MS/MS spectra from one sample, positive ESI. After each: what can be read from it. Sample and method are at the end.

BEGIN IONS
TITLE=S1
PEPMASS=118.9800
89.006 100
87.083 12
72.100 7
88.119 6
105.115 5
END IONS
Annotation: Likely inorganic or metal-containing ion. A better scan would help confirm this. Eluted at 515 s.

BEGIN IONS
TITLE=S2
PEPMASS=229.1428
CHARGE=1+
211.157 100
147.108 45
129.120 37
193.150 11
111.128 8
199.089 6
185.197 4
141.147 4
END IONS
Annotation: Best ion formula, uncertain: C12H21O4+. A better scan would help confirm this. Much of the strong signal is not assigned to this ion. Eluted at 519 s.

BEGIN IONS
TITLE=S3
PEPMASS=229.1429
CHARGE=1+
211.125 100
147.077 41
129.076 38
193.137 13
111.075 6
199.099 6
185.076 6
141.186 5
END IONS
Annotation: Best ion formula, uncertain: C12H21O4+. A better scan would help confirm this. Much of the strong signal is not assigned to this ion. Eluted at 517 s.

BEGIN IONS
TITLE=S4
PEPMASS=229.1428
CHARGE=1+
211.133 100 C12H19O3+ (H2O lost)
147.089 40
129.080 36
193.138 13
111.105 7
141.101 5
199.020 4
116.124 4
185.104 3
197.182 3
END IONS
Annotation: Best ion formula, uncertain: C12H21O4+. A better scan would help confirm this. Eluted at 520 s.

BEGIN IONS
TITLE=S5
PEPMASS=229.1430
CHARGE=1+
211.131 100 C12H19O3+ (H2O lost)
147.098 42
129.072 32
193.130 12
111.096 7
141.102 4
197.106 4
183.176 4
END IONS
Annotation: Best ion formula, uncertain: C12H21O4+. A better scan would help confirm this. Eluted at 524 s.

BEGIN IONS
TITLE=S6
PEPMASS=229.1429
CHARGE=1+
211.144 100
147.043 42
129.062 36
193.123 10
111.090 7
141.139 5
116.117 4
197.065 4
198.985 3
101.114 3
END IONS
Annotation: Best ion formula, uncertain: C12H21O4+. A better scan would help confirm this. Much of the strong signal is not assigned to this ion. Eluted at 523 s.

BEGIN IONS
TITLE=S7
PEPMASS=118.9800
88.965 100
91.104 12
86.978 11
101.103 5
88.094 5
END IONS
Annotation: Likely inorganic or metal-containing ion. A better scan would help confirm this. Eluted at 517 s.

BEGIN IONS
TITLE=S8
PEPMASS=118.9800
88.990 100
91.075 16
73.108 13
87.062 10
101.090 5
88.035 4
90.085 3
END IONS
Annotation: Likely inorganic or metal-containing ion. A better scan would help confirm this. Eluted at 516 s.

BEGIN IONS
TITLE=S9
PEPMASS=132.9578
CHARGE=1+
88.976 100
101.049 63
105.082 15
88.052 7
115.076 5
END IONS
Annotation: Likely inorganic or metal-containing ion. A better scan would help confirm this. Eluted at 518 s.

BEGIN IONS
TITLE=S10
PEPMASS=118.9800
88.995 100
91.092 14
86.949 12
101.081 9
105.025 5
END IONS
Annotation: Likely inorganic or metal-containing ion. A better scan would help confirm this. Eluted at 525 s.

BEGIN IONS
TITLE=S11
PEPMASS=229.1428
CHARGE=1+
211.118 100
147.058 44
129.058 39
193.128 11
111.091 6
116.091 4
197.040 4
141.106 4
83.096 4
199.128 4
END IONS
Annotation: Ion formula C12H21O4+; adduct and structure open. A better scan would help confirm this. Much of the strong signal is not assigned to this ion. Eluted at 522 s.

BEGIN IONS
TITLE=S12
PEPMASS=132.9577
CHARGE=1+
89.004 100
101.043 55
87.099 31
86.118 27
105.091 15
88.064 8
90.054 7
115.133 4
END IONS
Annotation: Likely inorganic or metal-containing ion. A better scan would help confirm this. Eluted at 516 s.

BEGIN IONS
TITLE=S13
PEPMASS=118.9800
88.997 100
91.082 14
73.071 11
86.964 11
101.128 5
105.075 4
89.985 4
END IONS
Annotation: Likely inorganic or metal-containing ion. A better scan would help confirm this. Eluted at 523 s.

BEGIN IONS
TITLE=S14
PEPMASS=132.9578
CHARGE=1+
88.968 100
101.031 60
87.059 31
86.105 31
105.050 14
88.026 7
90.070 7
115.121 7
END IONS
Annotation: Likely inorganic or metal-containing ion. A better scan would help confirm this. Eluted at 517 s.

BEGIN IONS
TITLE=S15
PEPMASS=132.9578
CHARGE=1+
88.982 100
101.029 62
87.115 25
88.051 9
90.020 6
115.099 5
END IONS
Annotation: Likely inorganic or metal-containing ion. A better scan would help confirm this. Eluted at 515 s.

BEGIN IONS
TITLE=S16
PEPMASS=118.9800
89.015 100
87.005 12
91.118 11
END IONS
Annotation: Likely inorganic or metal-containing ion. A better scan would help confirm this. Eluted at 522 s.

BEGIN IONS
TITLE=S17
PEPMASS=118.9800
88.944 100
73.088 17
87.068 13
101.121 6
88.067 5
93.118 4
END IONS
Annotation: Likely inorganic or metal-containing ion. A better scan would help confirm this. Eluted at 518 s.

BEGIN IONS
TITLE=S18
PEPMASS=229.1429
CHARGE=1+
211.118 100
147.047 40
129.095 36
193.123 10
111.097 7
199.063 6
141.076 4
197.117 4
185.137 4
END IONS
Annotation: Best ion formula, uncertain: C12H21O4+. A better scan would help confirm this. Much of the strong signal is not assigned to this ion. Eluted at 518 s.

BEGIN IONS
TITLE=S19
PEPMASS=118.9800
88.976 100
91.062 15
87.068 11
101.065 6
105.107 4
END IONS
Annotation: Likely inorganic or metal-containing ion. A better scan would help confirm this. Eluted at 520 s.

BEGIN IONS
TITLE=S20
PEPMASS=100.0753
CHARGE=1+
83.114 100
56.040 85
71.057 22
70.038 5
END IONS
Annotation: Best ion formula, uncertain: C5H10NO+. A better scan would help confirm this. Much of the strong signal is not assigned to this ion. Eluted at 516 s.

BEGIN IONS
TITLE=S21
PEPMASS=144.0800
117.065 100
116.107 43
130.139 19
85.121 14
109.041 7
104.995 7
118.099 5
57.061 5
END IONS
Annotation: Best ion formula, uncertain: C10H10N+. Much of the strong signal is not assigned to this ion. Eluted at 529 s.

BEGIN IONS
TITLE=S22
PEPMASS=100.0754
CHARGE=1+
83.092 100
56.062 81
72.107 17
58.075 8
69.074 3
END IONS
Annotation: Best ion formula, uncertain: C5H10NO+. Much of the strong signal is not assigned to this ion. Eluted at 518 s.

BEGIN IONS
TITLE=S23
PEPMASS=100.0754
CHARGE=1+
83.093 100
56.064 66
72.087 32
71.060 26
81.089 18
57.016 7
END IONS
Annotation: Ion formula C5H10NO+; adduct and structure open. A better scan would help confirm this. Much of the strong signal is not assigned to this ion. Eluted at 523 s.

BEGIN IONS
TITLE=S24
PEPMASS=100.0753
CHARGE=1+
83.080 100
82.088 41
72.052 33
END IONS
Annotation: Best ion formula, uncertain: C5H10NO+. A better scan would help confirm this. Much of the strong signal is not assigned to this ion. Eluted at 522 s.

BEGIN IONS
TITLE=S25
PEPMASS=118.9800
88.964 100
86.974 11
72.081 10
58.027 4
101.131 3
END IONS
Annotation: Likely inorganic or metal-containing ion. A better scan would help confirm this. Eluted at 519 s.

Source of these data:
Acquired on: LTQ Orbitrap Velos (Thermo Scientific)
Run type: pooled QC
Project: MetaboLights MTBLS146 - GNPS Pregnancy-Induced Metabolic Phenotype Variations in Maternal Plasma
Keywords: Homo sapiens
MassIVE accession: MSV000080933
